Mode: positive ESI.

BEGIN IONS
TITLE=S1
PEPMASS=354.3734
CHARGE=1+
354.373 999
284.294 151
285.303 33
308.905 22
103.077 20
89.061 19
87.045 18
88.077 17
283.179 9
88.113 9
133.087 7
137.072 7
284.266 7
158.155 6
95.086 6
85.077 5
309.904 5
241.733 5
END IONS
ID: Ion C23H48NO+, likely [M+H]+ of C23H47NO; structure open. Class: Fatty Acyls. Retention 9.5 min.
Peak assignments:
88.077 C4H10NO+
88.113 C5H14N+
158.155 C9H20NO+
284.294 C18H38NO+
354.373 C23H48NO+ (precursor)
Candidates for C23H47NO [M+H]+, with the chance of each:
11% amylamine-C18:0, CCCCCCCCCCCCCCCCCC(=O)NCCCCC
9% N-(3-methylbutyl)octadecanamide, CCCCCCCCCCCCCCCCCC(=O)NCCC(C)C
7% CCCCCCCCCCCCCCCCCC(=O)NCC(C)CC (in silico)
73% other

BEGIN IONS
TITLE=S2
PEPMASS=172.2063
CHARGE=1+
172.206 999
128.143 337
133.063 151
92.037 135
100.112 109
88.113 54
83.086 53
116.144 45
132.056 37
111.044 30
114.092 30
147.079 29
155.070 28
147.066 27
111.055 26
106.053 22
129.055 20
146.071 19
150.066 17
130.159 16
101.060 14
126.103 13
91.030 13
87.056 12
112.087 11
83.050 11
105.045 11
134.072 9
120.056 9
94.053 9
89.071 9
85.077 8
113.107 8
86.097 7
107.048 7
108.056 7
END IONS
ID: Ion C11H26N+, likely [M+H]+ of C11H25N; structure open. Class: Organonitrogen compounds. This scan alone may not settle the call. Retention 9.4 min.
Peak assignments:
83.086 C6H11+
88.113 C5H14N+
100.112 C6H14N+
116.144 C7H18N+
128.143 C8H18N+
130.159 C8H20N+
172.206 C11H26N+ (precursor)

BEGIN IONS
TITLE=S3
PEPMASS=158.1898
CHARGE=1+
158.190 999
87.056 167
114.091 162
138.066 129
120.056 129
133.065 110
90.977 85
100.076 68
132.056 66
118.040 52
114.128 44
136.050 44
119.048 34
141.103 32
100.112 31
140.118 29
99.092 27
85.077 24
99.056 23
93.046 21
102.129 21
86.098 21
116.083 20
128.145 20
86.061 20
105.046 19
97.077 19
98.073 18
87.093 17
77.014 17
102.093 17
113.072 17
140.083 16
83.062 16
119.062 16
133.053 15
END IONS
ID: Small ions: 128.145 C8H18N+, 114.128 C7H16N+, 102.129 C6H16N+, 100.112 C6H14N+, 86.098 C5H12N+. Retention 9.5 min.

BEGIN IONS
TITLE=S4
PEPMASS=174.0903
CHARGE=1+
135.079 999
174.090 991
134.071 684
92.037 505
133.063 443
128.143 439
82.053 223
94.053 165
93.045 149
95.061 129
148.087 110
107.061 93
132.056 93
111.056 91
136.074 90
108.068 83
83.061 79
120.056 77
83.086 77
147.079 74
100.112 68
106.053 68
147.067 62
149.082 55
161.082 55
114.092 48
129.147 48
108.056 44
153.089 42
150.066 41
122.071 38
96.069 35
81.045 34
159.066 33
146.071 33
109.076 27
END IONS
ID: Small ions: 100.112 C6H14N+, 83.086 C6H11+. Retention 9.6 min.

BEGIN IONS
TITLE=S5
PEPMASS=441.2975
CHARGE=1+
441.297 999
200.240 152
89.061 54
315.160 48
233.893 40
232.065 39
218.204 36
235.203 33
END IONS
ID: The ion is C26H42NaO4+. This scan alone may not settle the call. Retention 9.5 min.

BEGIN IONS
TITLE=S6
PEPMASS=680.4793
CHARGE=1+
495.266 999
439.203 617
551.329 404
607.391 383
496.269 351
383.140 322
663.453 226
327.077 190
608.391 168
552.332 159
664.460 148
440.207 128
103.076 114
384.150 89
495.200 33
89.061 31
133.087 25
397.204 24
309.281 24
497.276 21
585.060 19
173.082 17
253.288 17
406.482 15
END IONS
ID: [M+NH4]+ of C42H63O4P, probably Tris(2,4-di-tert-butylphenyl)phosphate, CC(C)(C)c1ccc(OP(=O)(Oc2ccc(C(C)(C)C)cc2C(C)(C)C)Oc2ccc(C(C)(C)C)cc2C(C)(C)C)c(C(C)(C)C)c1. Class: Organic phosphoric acids and derivatives. Retention 9.5 min.
Peak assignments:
327.077 C18H16O4P+
383.140 C22H24O4P+
439.203 C26H32O4P+
495.266 C30H40O4P+
551.329 C34H48O4P+
607.391 C38H56O4P+
608.391 C37H55NO4P+
663.453 C42H64O4P+
Candidates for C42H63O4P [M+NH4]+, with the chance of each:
85% Tris(2,4-di-tert-butylphenyl)phosphate, CC(C)(C)c1ccc(OP(=O)(Oc2ccc(C(C)(C)C)cc2C(C)(C)C)Oc2ccc(C(C)(C)C)cc2C(C)(C)C)c(C(C)(C)C)c1
15% other

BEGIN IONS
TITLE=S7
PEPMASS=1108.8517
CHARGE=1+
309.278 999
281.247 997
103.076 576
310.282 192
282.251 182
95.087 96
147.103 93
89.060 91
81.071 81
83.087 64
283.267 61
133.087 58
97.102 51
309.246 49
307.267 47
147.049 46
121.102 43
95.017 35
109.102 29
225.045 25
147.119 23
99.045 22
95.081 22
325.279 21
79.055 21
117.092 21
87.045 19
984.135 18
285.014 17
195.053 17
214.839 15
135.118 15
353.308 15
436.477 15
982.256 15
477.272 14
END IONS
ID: Small ions: 97.102 C7H13+, 95.087 C7H11+, 89.060 C4H9O2+, 83.087 C6H11+, 81.071 C6H9+. Retention 9.6 min.

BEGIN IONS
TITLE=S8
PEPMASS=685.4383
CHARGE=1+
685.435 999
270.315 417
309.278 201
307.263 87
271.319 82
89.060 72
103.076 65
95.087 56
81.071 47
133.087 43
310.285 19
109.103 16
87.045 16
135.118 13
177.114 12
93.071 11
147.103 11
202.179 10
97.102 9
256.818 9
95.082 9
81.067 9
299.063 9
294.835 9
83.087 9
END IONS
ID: The ion is C42H63NaO4P+. Another ion of the same compound would help confirm this. Retention 9.5 min.

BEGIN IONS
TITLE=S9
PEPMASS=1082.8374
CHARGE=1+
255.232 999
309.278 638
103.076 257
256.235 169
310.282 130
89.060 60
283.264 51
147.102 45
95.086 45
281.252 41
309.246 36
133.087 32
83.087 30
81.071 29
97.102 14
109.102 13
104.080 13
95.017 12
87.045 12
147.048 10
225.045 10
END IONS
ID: Best ion formula, uncertain: C58H116NO16+. Retention 9.4 min.
Peak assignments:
95.086 C7H11+
103.076 C5H11O2+
147.102 C7H15O3+
255.232 C16H31O2+
283.264 C18H35O2+
309.278 C20H37O2+
Candidates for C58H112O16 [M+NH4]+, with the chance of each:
18% CCCCCCCCC=CCCCCCCCC(=O)OCCOCCOCCOCCOCCOCCOCCOCCOCCOCCOCCOCCOCCOC(=O)CCCCCCCCCCCCC (in silico)
82% other

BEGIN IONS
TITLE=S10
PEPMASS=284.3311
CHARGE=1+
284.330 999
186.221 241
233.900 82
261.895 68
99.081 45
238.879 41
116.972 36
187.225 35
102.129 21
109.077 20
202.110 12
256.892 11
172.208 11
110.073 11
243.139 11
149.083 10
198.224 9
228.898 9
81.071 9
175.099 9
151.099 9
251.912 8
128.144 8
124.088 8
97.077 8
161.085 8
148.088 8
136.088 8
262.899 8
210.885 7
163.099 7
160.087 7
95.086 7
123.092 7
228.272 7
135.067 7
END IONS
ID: Best ion formula, uncertain: C19H42N+. This scan alone may not settle the call. Retention 9.6 min.

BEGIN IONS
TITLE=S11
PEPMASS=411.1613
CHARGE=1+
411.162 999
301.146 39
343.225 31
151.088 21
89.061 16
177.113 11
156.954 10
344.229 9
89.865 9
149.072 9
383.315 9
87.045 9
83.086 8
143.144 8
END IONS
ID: Best ion formula, uncertain: C18H28NaO9+. Another ion of the same compound would help confirm this. Retention 9.3 min.

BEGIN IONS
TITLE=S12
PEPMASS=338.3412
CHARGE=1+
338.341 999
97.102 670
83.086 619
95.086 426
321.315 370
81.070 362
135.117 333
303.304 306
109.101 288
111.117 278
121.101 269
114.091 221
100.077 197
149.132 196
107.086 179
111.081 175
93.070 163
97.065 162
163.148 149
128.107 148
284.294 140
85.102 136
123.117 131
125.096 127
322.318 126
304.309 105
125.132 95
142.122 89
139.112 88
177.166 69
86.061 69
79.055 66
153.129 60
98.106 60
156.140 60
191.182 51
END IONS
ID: Ion C22H44NO+, likely [M+H]+ of C22H43NO; structure open. Class: Fatty Acyls. Retention 9.3 min.
Peak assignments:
79.055 C6H7+
81.070 C6H9+
83.086 C6H11+
85.102 C6H13+
86.061 C4H8NO+
93.070 C7H9+
95.086 C7H11+
97.065 C6H9O+
97.102 C7H13+
100.077 C5H10NO+
107.086 C8H11+
109.101 C8H13+
111.081 C7H11O+
111.117 C8H15+
114.091 C6H12NO+
121.101 C9H13+
123.117 C9H15+
125.096 C8H13O+
125.132 C9H17+
128.107 C7H14NO+
135.117 C10H15+
139.112 C9H15O+
142.122 C8H16NO+
149.132 C11H17+
153.129 C10H17O+
156.140 C9H18NO+
163.148 C12H19+
177.166 C13H21+
284.294 C18H38NO+
303.304 C22H39+
321.315 C22H41O+
338.341 C22H44NO+ (precursor)

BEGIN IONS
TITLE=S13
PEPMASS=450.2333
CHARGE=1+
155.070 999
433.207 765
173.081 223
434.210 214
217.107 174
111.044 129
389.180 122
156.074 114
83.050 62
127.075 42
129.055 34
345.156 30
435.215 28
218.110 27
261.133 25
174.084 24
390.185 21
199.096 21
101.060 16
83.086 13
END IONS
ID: [M+NH4]+ of C20H32O10, probably 1,4,7,14,17,20-hexaoxacyclohexacosane-8,13,21,26-tetrone, O=C1CCCCC(=O)OCCOCCOC(=O)CCCCC(=O)OCCOCCO1. Class: Carboxylic acids and derivatives. Retention 9.6 min.
Peak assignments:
83.050 C5H7O+
111.044 C6H7O2+
127.075 C7H11O2+
155.070 C8H11O3+
173.081 C8H13O4+
217.107 C10H17O5+
389.180 C18H29O9+
433.207 C20H33O10+
Candidates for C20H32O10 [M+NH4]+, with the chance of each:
74% 1,4,7,14,17,20-hexaoxacyclohexacosane-8,13,21,26-tetrone, O=C1CCCCC(=O)OCCOCCOC(=O)CCCCC(=O)OCCOCCO1
26% other

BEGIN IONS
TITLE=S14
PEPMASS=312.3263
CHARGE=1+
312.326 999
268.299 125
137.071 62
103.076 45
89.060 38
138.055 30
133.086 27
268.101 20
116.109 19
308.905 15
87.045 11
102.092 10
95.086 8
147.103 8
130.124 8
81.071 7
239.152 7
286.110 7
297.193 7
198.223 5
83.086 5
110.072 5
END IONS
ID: Ion C20H42NO+, likely [M+H]+ of C20H41NO; structure open. Retention 9.3 min.

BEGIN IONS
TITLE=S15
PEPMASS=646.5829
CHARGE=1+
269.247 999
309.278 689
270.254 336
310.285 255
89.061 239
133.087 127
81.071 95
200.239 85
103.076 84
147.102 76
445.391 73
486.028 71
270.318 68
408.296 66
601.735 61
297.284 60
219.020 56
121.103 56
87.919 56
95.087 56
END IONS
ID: Small ions: 121.103 C9H13+, 95.087 C7H11+, 89.061 C4H9O2+, 81.071 C6H9+. Retention 9.6 min.

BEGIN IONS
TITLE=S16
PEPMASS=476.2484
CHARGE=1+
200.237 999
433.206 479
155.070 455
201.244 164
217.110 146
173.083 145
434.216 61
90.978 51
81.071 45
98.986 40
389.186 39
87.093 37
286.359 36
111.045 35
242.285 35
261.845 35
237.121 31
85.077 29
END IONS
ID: Formula candidates: C20H39NNaO10+ (81% of fragment height). Retention 9.5 min.

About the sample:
Mass spectrometer: Q Exactive
Study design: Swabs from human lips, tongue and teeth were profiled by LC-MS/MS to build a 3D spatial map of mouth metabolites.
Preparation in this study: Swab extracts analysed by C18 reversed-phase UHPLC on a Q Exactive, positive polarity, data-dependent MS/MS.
Run type: standard
Method: C18 RP-UHPLC, Q Exactive, positive mode
Title: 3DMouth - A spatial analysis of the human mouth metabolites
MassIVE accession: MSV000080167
